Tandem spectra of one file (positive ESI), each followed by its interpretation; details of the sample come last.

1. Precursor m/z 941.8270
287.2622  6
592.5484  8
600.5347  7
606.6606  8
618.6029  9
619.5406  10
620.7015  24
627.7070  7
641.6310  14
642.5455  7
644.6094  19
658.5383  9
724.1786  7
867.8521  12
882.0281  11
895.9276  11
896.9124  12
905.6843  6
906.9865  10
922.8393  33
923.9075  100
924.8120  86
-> Best ion formula, uncertain: C59H109N2O6+. This ion alone may not settle the call. Retention time: 27.7 min.

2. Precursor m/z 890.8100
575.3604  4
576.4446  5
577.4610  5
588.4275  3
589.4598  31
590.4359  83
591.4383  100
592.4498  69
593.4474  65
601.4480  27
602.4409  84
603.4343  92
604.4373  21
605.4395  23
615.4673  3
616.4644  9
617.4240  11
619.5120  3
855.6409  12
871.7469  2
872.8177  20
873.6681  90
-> Best ion formula, uncertain: C56H106NO6+. What was isolated is the M+2 isotope of that ion. Retention time: 27.8 min.

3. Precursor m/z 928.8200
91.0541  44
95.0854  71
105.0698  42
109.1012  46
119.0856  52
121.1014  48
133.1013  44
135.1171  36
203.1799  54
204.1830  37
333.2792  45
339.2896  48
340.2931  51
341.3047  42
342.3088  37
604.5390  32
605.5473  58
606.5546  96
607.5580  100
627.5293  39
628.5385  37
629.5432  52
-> Composition C59H108NO6+; not identified further. Class: Glycerolipids. What was isolated is the M+2 isotope of that ion. Retention time: 27.8 min.

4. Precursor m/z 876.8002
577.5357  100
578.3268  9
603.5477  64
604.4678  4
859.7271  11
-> Best ion formula, uncertain: C55H106NO6+. Retention time: 27.9 min.

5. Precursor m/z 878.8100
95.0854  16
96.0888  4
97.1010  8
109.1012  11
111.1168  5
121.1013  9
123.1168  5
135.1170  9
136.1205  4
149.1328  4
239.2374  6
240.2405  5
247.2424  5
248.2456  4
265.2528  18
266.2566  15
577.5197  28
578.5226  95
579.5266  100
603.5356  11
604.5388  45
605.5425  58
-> Small ions: 135.1170 C10H15+, 121.1013 C9H13+, 111.1168 C8H15+, 109.1012 C8H13+, 97.1010 C7H13+, 95.0854 C7H11+. Retention time: 27.9 min.

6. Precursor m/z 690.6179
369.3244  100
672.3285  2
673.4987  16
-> Best ion formula, uncertain: C47H80NO2+. A better scan would help confirm this. Some main peaks are unassigned, so the spectrum may be mixed. Retention time: 28.0 min.

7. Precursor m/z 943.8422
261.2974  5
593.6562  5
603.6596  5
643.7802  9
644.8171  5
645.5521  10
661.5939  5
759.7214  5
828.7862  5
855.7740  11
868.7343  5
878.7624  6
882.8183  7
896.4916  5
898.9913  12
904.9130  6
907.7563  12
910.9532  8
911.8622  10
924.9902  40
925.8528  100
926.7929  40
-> Best ion formula, uncertain: C59H111N2O6+. This ion alone may not settle the call. Some main peaks are unassigned, so the spectrum may be mixed. Retention time: 28.0 min.

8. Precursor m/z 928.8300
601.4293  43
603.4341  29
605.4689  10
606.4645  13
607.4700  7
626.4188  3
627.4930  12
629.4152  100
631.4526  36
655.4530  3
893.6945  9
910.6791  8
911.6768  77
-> Composition C59H110NO6+; not identified further. A better scan would help confirm this. Some main peaks are unassigned, so the spectrum may be mixed. Retention time: 28.0 min.

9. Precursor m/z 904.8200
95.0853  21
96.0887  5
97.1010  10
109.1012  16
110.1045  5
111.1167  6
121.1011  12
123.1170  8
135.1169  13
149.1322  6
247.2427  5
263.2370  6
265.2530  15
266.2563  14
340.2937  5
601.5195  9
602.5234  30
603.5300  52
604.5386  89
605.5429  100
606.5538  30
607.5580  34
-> Best ion formula, uncertain: C57H108NO6+. What was isolated is the M+2 isotope of that ion. Retention time: 28.1 min.

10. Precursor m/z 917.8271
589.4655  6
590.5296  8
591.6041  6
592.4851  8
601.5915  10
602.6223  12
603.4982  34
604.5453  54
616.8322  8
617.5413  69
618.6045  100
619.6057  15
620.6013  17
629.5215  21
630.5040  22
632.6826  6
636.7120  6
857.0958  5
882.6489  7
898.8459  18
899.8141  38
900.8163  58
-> Best ion formula, uncertain: C57H109N2O6+. A better scan would help confirm this. Retention time: 28.1 min.

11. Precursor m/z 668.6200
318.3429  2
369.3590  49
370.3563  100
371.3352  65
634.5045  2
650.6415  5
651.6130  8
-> Best ion formula, uncertain: C41H82NO5+. A better scan would help confirm this. Retention time: 28.2 min.

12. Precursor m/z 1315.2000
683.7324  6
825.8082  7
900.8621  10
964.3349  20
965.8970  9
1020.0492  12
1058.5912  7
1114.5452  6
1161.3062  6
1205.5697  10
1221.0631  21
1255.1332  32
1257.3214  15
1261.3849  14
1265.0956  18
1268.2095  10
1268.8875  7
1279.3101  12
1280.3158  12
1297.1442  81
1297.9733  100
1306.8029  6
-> Composition C90H156NO4+; not identified further. This ion alone may not settle the call. Some main peaks are unassigned, so the spectrum may be mixed. Retention time: 28.2 min.

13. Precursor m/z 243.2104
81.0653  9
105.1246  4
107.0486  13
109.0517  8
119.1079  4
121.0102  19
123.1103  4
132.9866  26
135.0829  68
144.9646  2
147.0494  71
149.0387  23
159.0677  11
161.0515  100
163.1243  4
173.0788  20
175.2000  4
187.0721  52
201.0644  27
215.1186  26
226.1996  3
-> Composition C18H27+; not identified further. A better scan would help confirm this. Some main peaks are unassigned, so the spectrum may be mixed. Retention time: 28.2 min.

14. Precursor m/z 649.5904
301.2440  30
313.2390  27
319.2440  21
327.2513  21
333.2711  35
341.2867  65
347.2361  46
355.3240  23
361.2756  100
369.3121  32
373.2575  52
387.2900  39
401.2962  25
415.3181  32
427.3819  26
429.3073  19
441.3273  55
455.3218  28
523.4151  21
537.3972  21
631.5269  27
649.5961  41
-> Best ion formula, uncertain: C45H77O2+. A better scan would help confirm this. Some main peaks are unassigned, so the spectrum may be mixed. Retention time: 28.3 min.

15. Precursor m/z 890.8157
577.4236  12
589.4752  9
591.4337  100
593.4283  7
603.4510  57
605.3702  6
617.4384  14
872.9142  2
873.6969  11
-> Composition C56H108NO6+; not identified further. A better scan would help confirm this. Some main peaks are unassigned, so the spectrum may be mixed. Retention time: 28.3 min.

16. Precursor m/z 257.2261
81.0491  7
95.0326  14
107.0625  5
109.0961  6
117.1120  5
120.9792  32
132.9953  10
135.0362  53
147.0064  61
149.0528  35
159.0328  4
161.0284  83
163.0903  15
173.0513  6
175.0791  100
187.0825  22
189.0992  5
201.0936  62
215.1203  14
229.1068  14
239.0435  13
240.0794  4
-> Composition C19H29+; not identified further. A better scan would help confirm this. Some main peaks are unassigned, so the spectrum may be mixed. Retention time: 28.3 min.

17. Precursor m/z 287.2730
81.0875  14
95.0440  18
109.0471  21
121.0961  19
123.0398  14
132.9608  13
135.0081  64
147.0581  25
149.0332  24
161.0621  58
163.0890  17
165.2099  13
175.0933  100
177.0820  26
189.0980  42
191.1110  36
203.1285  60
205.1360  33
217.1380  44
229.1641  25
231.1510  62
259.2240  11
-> Composition C21H35+; not identified further. A better scan would help confirm this. Some main peaks are unassigned, so the spectrum may be mixed. Retention time: 28.3 min.

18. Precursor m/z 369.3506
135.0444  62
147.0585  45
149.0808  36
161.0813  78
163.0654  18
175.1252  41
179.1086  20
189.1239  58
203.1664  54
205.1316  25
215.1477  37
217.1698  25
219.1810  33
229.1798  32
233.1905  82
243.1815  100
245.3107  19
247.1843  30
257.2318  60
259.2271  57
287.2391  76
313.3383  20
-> Best ion formula, uncertain: C27H45+. A better scan would help confirm this. Some main peaks are unassigned, so the spectrum may be mixed. Retention time: 28.3 min.

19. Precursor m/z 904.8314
577.5530  12
603.7217  56
605.5157  100 (C38H69O5+)
631.5613  12
887.7650  11
-> Ion C57H110NO6+, likely [M+NH4]+ of C57H106O6; structure open. A better scan would help confirm this. Retention time: 28.3 min.

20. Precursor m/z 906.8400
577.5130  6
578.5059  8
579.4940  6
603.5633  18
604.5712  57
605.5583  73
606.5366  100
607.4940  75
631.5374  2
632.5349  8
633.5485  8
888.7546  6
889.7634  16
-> Composition C57H110NO6+; not identified further. What was isolated is the M+2 isotope of that ion. Retention time: 28.4 min.

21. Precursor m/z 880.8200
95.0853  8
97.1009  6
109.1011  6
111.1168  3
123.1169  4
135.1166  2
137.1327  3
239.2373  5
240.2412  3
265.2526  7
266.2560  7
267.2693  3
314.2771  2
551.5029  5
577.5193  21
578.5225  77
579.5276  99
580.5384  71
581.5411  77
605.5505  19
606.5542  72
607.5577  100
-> Best ion formula, uncertain: C55H108NO6+. What was isolated is the M+2 isotope of that ion. Retention time: 28.4 min.

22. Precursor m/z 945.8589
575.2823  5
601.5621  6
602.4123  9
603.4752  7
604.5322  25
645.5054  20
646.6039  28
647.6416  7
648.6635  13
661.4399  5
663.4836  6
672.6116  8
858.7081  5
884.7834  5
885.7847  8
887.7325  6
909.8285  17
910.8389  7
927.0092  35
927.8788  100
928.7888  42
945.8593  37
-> Best ion formula, uncertain: C59H113N2O6+. This ion alone may not settle the call. Some main peaks are unassigned, so the spectrum may be mixed. Retention time: 28.4 min.

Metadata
Source: Homo sapiens
Acquired on: LTQ Velos ETD
Run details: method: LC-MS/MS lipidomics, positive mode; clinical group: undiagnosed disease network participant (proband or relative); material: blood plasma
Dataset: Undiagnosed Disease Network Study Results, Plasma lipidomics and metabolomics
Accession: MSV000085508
